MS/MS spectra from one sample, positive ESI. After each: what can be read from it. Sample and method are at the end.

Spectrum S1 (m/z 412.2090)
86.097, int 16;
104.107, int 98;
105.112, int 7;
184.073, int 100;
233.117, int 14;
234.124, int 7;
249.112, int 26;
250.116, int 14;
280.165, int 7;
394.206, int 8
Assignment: Peaks explained: 249.112 C14H17O4+, 233.117 C14H17O3+, 184.073 C5H15NO4P+, 104.107 C5H14NO+, 86.097 C5H12N+. Likely formula C17H34NO8P ([M+H]+, ion C17H35NO8P+). (p = 0.87). RT 2.4 min.

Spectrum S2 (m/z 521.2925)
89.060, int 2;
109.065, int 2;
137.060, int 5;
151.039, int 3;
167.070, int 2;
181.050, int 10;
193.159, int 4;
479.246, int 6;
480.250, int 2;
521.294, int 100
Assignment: Precursor loses C3H6 to 479.246. Ion formula C23H46NaO11+; adduct and structure open. This ion alone may not settle the call. RT 3.0 min.

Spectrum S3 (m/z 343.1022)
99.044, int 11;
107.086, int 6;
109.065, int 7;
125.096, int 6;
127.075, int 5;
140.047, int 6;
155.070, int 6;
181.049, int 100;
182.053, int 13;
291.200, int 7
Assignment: Precursor loses C6H10O5 to 181.049. Fragment formulas: 181.049 C9H9O4+, 109.065 C7H9O+, 107.086 C8H11+, 99.044 C5H7O2+. Likely formula C15H18O9 ([M+H]+, ion C15H19O9+). (p = 0.79). RT 3.2 min.

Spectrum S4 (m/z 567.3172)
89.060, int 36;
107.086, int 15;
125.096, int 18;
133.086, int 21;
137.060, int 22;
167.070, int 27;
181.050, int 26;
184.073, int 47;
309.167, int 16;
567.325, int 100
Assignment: Small ions: 133.086 C6H13O3+, 125.096 C8H13O+, 89.060 C4H9O2+. Commonly read as 133.086 (polyethylene glycol unit), 89.060 (polyethylene glycol unit), though other structures fit. No confident formula. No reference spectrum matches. RT 3.5 min.

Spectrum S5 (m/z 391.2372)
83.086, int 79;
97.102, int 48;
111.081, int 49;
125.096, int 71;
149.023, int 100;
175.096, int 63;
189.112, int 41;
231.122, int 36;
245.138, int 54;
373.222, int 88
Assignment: Small ions: 125.096 C8H13O+, 111.081 C7H11O+, 83.086 C6H11+. No confident formula. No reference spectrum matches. RT 3.6 min.

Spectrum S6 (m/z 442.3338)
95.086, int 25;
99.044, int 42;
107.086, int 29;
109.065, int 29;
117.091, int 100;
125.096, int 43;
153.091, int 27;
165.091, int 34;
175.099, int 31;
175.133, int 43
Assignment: Small ions: 125.096 C8H13O+, 117.091 C6H13O2+, 99.044 C5H7O2+. Formula candidates: C25H48NO3S+, score 0.34. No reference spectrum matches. RT 3.6 min.

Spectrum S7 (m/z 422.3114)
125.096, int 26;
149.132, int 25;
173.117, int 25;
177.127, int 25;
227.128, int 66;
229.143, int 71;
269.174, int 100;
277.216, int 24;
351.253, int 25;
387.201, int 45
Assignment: Ion formula C21H44NO7+; adduct and structure open. (p = 0.93). RT 3.6 min.

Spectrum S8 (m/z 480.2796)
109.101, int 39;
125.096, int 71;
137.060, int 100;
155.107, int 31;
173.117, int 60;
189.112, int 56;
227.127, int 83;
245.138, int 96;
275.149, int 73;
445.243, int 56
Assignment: Precursor loses H2O + NH3 to 445.243. Main product ions: 245.138 C12H21O5+, 137.060 C8H9O2+. Tentative composition C22H42NO10+. RT 3.8 min.

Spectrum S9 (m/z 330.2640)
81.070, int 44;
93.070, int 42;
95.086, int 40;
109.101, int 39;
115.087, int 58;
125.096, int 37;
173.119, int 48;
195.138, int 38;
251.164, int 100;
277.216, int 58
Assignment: Fragments: 277.216 C18H29O2+, 95.086 C7H11+, 93.070 C7H9+, 81.070 C6H9+. Ion formula C18H36NO4+; adduct and structure open. (p = 0.99). RT 3.8 min.

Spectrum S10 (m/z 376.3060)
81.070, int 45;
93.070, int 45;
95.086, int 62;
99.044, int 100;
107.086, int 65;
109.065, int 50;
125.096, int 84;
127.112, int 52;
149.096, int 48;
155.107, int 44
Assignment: Formula candidates: C20H42NO5+, score 0.78. If right, neutral C20H38O5, [M+NH4]+. Under C20H42NO5+: fragments: 125.096 C8H13O+, 107.086 C8H11+, 99.044 C5H7O2+, 95.086 C7H11+. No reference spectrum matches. RT 3.9 min.

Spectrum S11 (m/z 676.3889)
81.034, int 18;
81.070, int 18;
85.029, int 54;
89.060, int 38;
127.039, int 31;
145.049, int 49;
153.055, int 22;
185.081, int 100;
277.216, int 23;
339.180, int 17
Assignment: Small ions: 127.039 C6H7O3+, 89.060 C4H9O2+, 85.029 C4H5O2+. Commonly read as 89.060 (polyethylene glycol unit), though other structures fit. No confident formula. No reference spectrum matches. RT 4.0 min.

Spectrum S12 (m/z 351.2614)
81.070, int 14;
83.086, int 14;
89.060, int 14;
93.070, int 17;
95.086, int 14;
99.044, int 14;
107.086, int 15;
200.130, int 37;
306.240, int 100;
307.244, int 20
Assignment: Precursor loses CH3NO to 306.240. Small ions: 107.086 C8H11+, 93.070 C7H9+, 81.070 C6H9+. No confident formula. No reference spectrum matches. RT 4.3 min.

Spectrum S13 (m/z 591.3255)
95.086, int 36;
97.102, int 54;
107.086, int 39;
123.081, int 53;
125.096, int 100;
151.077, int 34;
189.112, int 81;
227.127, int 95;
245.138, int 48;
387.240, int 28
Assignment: Small ions: 125.096 C8H13O+, 107.086 C8H11+, 97.102 C7H13+. No confident formula. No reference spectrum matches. RT 4.3 min.

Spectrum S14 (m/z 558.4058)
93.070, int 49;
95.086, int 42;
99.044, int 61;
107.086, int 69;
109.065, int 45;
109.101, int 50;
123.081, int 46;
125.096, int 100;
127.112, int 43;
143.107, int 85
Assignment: Small ions: 143.107 C8H15O2+, 125.096 C8H13O+, 107.086 C8H11+. No confident formula. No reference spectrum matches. RT 4.4 min.

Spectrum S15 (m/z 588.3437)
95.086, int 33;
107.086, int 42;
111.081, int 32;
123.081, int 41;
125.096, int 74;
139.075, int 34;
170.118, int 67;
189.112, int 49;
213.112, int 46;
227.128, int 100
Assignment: Small ions: 125.096 C8H13O+, 107.086 C8H11+, 95.086 C7H11+. Formula candidates: C35H46N3O5+, score 0.14. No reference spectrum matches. RT 4.5 min.

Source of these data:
Source given for the study: environmental samples
Instrument: Q-Exactive
Preparation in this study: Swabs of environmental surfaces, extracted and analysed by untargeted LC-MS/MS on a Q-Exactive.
Material: environmental swab
Setting: human habitat
Study: MS Human Habitat Group 2
